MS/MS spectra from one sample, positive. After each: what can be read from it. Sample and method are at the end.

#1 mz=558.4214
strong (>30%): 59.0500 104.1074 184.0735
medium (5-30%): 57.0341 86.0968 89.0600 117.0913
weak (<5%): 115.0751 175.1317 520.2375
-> Fragments with one fitting formula: 117.0913 C6H13O2+, 104.1074 C5H14NO+, 89.0600 C4H9O2+, 86.0968 C5H12N+, 57.0341 C3H5O+. Observed at 24.4 min.

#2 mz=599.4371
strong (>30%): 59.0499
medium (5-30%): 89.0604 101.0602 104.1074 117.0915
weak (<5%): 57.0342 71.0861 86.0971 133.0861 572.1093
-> [M+H]+ of C30H62O11; a weak lead is CC(O)COC(C)COC(C)COC(C)COC(C)COCC(C)OCC(C)OCC(C)OCC(C)OCC(C)O or something close to it. Likely class: Organooxygen compounds. Estimated probability 0.52. Observed at 24.4 min.
Assigned peaks: m/z 133.0861 C6H13O3+ | m/z 117.0915 C6H13O2+ | m/z 101.0602 C5H9O2+ | m/z 89.0604 C4H9O2+ | m/z 59.0499 C3H7O+
Possible structures for C30H62O11 [M+H]+ (probability): 0.30 PPG (10), CC(O)COC(C)COC(C)COC(C)COC(C)COC(C)COC(C)COC(C)COC(C)COC(C)CO | 0.13 CC(O)COC(C)COC(C)COC(C)COC(C)COCC(C)OCC(C)OCC(C)OCC(C)OCC(C)O | 0.57 other

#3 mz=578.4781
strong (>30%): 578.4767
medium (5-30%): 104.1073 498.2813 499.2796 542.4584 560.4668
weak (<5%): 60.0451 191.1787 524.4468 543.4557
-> Ion C35H64NO5+, likely [M+H]+ of C35H63NO5; structure open. Estimated probability 0.89. Observed at 24.4 min.
Assigned peaks: m/z 578.4767 C35H64NO5+ (precursor) | m/z 542.4584 C35H60NO3+ | m/z 524.4468 C35H58NO2+ | m/z 104.1073 C5H14NO+ | m/z 60.0451 C2H6NO+

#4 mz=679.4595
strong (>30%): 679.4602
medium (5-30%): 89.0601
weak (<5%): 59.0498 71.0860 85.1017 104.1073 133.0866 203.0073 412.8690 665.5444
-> [M+Na]+ of C33H68O12, probably PPG (11), CC(O)COC(C)COC(C)COC(C)COC(C)COC(C)COC(C)COC(C)COC(C)COC(C)COC(C)CO. This ion alone may not settle the call. Estimated probability 0.77. Observed at 24.5 min.
Assigned peaks: m/z 679.4602 C33H68NaO12+ (precursor) | m/z 133.0866 C6H13O3+ | m/z 89.0601 C4H9O2+ (piece *COC(C)CO) | m/z 85.1017 C6H13+ | m/z 71.0860 C5H11+ | m/z 59.0498 C3H7O+

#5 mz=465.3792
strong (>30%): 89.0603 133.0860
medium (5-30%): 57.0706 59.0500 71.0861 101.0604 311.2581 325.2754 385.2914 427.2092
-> Ion C25H53O7+, likely [M+H]+ of C25H52O7; structure open. Estimated probability 0.86. Observed at 24.4 min.
Assigned peaks: m/z 101.0604 C5H9O2+ | m/z 71.0861 C5H11+ | m/z 59.0500 C3H7O+ | m/z 57.0706 C4H9+
Possible structures for C25H52O7 [M+H]+ (probability): 0.34 CCCCCCCCCCCCCOCCOCCOCCOCCOCCOCCO | 0.03 CCCCCCCCCCCCOCC(C)OCCOCCOCCOCCOCCO (in silico) | 0.03 CCCCCCCCCCCCOCCCOCCOCCOCCOCCOCCO (in silico) | 0.60 other

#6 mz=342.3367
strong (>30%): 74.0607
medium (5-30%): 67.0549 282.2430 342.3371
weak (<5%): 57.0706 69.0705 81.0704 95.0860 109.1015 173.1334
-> Ion C21H44NO2+, likely [M+H]+ of C21H43NO2; structure open. Estimated probability 0.82. Observed at 24.5 min.
Assigned peaks: m/z 342.3371 C21H44NO2+ (precursor) | m/z 109.1015 C8H13+ | m/z 95.0860 C7H11+ | m/z 81.0704 C6H9+ | m/z 74.0607 C3H8NO+ | m/z 69.0705 C5H9+ | m/z 67.0549 C5H7+ | m/z 57.0706 C4H9+

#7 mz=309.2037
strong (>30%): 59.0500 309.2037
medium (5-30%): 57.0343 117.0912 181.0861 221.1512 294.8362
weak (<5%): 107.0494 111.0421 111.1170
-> Tentatively 2,2,4-Trimethyl-1,3-pentadienol diisobutyrate, CC(C)C(=O)OCC(C)(C)C(OC(=O)C(C)C)C(C)C (C16H30O4, [M+Na]+). Estimated probability 0.52. Observed at 24.5 min.
Assigned peaks: m/z 309.2037 C16H30NaO4+ (precursor) | m/z 221.1512 C12H22NaO2+ | m/z 117.0912 C6H13O2+ | m/z 111.1170 C8H15+ | m/z 111.0421 C4H8NaO2+ | m/z 59.0500 C3H7O+ | m/z 57.0343 C3H5O+
Possible structures for C16H30O4 [M+Na]+ (probability): 0.52 2,2,4-Trimethyl-1,3-pentadienol diisobutyrate, CC(C)C(=O)OCC(C)(C)C(OC(=O)C(C)C)C(C)C | 0.48 other

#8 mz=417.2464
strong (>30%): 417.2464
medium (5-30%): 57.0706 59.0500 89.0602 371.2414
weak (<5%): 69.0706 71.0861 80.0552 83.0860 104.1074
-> Precursor loses CH2O2 to 371.2414. Fragments with one fitting formula: 104.1074 C5H14NO+, 89.0602 C4H9O2+, 83.0860 C6H11+, 71.0861 C5H11+, 69.0706 C5H9+, 57.0706 C4H9+. Observed at 24.4 min.

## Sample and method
Sample origin: Bathymodiolus childressi
Instrument: Q Exactive
Preparation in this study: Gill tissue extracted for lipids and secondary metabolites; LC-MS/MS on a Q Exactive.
Sample: material: gill tissue
Project: Bathymodiolus comp
Repository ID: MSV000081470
